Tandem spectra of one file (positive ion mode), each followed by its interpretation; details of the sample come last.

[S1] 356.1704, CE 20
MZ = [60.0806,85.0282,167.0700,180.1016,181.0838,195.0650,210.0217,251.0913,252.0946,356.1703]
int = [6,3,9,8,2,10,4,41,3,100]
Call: Best ion formula, uncertain: C17H26NO7+. (p = 0.54).
Peaks: 356.1703 C17H26NO7+ precursor; 251.0913 C13H15O5+; 195.0650 C10H11O4+; 180.1016 C10H14NO2+; 167.0700 C9H11O3+; 85.0282 C4H5O2+; 60.0806 C3H10N+

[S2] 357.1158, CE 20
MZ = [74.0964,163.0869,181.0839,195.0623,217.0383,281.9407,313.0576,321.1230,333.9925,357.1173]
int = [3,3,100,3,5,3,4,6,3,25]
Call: Losses from the precursor: C6H8O6 to 181.0839.

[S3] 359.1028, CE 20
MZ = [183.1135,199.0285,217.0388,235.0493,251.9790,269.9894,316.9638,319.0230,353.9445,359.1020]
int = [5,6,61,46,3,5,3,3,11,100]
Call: Formula candidates: C12H25O8P2+ (score 0.49, explains 44%).

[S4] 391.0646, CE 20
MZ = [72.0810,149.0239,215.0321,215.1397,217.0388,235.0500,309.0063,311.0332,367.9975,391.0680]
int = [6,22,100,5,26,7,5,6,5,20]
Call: Ion C16H16NaO10+, likely [M+Na]+ of C16H16O10; structure open. Another ion of the same compound would help confirm this. (p = 0.87).
Peaks: 391.0680 C16H16NaO10+ precursor; 215.0321 C10H8NaO4+; 149.0239 C8H5O3+

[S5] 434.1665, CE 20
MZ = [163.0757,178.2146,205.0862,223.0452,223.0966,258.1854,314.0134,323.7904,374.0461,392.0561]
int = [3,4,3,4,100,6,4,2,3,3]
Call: Best ion formula, uncertain: C18H28NO11+. Another ion of the same compound would help confirm this. (p = 0.72).
Peaks: 223.0966 C12H15O4+

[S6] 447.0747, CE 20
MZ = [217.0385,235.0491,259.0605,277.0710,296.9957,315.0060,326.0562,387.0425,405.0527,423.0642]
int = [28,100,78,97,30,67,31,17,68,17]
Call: Unknown.

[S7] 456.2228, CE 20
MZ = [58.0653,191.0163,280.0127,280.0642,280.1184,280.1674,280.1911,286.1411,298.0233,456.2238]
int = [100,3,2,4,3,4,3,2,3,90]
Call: Low-mass fragments fit 58.0653 C3H8N+. Formula candidates: C22H34NO9+ (score 0.78, explains 51%).

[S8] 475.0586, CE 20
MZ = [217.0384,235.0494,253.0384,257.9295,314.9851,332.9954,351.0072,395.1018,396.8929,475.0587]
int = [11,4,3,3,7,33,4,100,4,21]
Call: Losses from the precursor: SO3 to 395.1018. Formula candidates: C22H14F3N2O5S+ (score 0.41, explains 62%).

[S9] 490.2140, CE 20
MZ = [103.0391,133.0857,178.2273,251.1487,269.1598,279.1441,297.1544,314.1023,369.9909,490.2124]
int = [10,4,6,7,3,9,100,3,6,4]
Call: Formula candidates: C18H36NO14+ (score 0.58, explains 67%). Under C18H36NO14+: fragments: 297.1544 C12H25O8+, 279.1441 C12H23O7+, 251.1487 C11H23O6+, 133.0857 C6H13O3+, 103.0391 C4H7O3+.

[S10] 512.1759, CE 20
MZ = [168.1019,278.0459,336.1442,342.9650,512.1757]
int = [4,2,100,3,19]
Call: Best ion formula, uncertain: C23H30NO12+. (p = 0.66).
Peaks: 512.1757 C23H30NO12+ precursor; 336.1442 C17H22NO6+

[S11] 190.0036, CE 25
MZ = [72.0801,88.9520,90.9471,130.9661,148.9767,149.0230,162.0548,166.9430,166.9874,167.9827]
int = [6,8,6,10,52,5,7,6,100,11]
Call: Reads as inorganic or metal-containing ion. (p = 0.80).

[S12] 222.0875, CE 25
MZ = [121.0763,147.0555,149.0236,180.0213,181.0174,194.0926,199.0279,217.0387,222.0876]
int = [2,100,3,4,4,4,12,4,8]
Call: Best ion formula, uncertain: C10H12N3O3+. (p = 0.83).
Peaks: 222.0876 C10H12N3O3+ precursor; 194.0926 C9H12N3O2+; 147.0555 C8H7N2O+

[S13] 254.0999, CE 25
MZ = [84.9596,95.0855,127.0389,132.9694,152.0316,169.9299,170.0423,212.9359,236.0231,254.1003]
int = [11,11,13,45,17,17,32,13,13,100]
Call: Low-mass fragments fit 127.0389 C6H7O3+, 95.0855 C7H11+.

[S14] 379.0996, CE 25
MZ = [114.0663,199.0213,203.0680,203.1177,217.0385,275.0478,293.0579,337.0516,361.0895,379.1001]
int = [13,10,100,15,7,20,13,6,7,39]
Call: Losses from the precursor: C6H8O6 to 203.0680. Low-mass fragments fit 114.0663 C4H8N3O+.

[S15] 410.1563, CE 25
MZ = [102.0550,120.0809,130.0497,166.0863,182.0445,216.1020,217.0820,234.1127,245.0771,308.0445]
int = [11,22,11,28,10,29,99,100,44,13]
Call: Ion C18H24N3O8+, likely [M+H]+ of C18H23N3O8; structure open. (p = 0.81).
Candidates for C18H23N3O8 [M+H]+, with the chance of each: Glu-Asp-Phe, NC(CCC(=O)O)C(=O)NC(CC(=O)O)C(=O)NC(Cc1ccccc1)C(=O)O: 17%; Asp-Glu-Phe, NC(CC(=O)O)C(=O)NC(CCC(=O)O)C(=O)NC(Cc1ccccc1)C(=O)O: 14%; CC(N)C(=O)NC(CC(C(=O)O)C(=O)O)C(=O)NC(Cc1ccccc1)C(=O)O (in silico): 3%; other: 66%
Peaks: 245.0771 C9H13N2O6+; 234.1127 C13H16NO3+; 217.0820 C8H13N2O5+; 216.1020 C13H14NO2+; 182.0445 C8H8NO4+; 166.0863 C9H12NO2+; 130.0497 C5H8NO3+; 120.0809 C8H10N+; 102.0550 C4H8NO2+

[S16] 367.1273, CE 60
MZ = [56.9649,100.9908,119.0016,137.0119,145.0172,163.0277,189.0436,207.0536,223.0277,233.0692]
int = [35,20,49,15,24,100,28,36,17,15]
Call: Unassigned.

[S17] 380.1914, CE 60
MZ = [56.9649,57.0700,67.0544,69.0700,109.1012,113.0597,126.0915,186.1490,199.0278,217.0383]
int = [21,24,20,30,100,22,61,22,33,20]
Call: Ion C16H30NO9+, likely [M+H]+ of C16H29NO9; structure open. This scan alone may not settle the call. (p = 0.90).
Peaks: 186.1490 C10H20NO2+; 126.0915 C7H12NO+; 113.0597 C6H9O2+; 109.1012 C8H13+; 69.0700 C5H9+; 67.0544 C5H7+; 57.0700 C4H9+

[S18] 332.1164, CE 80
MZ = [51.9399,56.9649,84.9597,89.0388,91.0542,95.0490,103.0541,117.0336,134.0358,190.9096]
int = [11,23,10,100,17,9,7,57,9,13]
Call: Low-mass fragments fit 103.0541 C8H7+, 95.0490 C6H7O+, 91.0542 C7H7+, 89.0388 C7H5+. Formula candidates: C17H19ClN3O2+ (score 0.39, explains 47%); C14H22NO6S+ (score 0.14, explains 47%).

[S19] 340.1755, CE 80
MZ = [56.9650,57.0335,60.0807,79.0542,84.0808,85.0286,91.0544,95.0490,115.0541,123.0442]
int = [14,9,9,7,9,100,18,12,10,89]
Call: Best ion formula, uncertain: C17H26NO6+. (p = 0.86).
Peaks: 123.0442 C7H7O2+; 115.0541 C9H7+; 95.0490 C6H7O+; 91.0544 C7H7+; 85.0286 C4H5O2+; 84.0808 C5H10N+; 79.0542 C6H7+; 60.0807 C3H10N+; 57.0335 C3H5O+

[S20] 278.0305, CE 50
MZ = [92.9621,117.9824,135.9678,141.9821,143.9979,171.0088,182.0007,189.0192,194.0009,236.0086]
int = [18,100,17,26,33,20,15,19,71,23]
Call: No confident match or formula.

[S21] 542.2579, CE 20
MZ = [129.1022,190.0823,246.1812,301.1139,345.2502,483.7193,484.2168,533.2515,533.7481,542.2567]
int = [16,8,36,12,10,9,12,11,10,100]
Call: Low-mass fragments fit 129.1022 C6H13N2O+.

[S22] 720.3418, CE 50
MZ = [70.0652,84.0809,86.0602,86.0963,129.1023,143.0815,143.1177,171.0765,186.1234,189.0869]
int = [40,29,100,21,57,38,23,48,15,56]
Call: Low-mass fragments fit 171.0765 C7H11N2O3+, 143.1177 C7H15N2O+, 143.0815 C6H11N2O2+, 129.1023 C6H13N2O+, 86.0963 C5H12N+, 86.0602 C4H8NO+, 84.0809 C5H10N+, 70.0652 C4H8N+.

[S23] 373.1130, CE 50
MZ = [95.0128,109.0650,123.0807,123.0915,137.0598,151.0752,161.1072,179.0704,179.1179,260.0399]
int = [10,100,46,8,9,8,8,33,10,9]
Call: Ion C16H21O10+, likely [M+H]+ of C16H20O10; structure open. (p = 0.82).
Peaks: 179.0704 C10H11O3+; 151.0752 C9H11O2+; 137.0598 C8H9O2+; 123.0807 C8H11O+; 109.0650 C7H9O+; 95.0128 C5H3O2+

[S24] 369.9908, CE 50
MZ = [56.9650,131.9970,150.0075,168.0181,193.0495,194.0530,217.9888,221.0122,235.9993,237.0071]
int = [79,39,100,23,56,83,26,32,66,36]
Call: Unassigned.

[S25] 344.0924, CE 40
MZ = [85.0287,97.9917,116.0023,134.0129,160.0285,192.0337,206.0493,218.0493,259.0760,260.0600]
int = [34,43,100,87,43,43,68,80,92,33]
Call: Probably not a sample metabolite as such: calcium adduct ion, CaC15H18N3O4+. (p = 0.70).

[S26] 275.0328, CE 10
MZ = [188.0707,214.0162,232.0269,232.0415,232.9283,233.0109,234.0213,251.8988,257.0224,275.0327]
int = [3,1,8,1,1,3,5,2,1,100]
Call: Probably not a sample metabolite as such: iron adduct ion, FeC8H15N2O5+. This scan alone may not settle the call. (p = 0.80).

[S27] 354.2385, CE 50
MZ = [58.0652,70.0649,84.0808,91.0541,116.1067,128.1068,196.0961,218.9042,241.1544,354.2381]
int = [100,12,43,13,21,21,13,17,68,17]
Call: Ion C18H32N3O4+, likely [M+H]+ of C18H31N3O4; structure open. (p = 0.82).
Peaks: 354.2381 C18H32N3O4+ precursor; 241.1544 C12H21N2O3+; 128.1068 C7H14NO+; 116.1067 C6H14NO+; 91.0541 C7H7+; 84.0808 C5H10N+; 70.0649 C4H8N+; 58.0652 C3H8N+

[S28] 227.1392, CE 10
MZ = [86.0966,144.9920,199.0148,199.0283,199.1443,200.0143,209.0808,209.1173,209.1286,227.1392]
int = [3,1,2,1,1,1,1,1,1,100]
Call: Best ion formula, uncertain: C11H19N2O3+.

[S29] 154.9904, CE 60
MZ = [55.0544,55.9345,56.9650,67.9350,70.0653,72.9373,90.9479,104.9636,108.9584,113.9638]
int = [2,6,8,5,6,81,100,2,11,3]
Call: Reads as inorganic or metal-containing ion. (p = 0.80).

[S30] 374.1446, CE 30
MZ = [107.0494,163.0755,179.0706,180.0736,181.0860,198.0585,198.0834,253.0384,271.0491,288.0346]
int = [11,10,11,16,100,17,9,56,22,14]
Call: Best ion formula, uncertain: C16H24NO9+. (p = 0.57).
Peaks: 288.0346 C10H10NO9+; 181.0860 C10H13O3+; 179.0706 C10H11O3+; 163.0755 C10H11O2+; 107.0494 C7H7O+

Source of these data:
Source given for the study: Homo sapiens
Project: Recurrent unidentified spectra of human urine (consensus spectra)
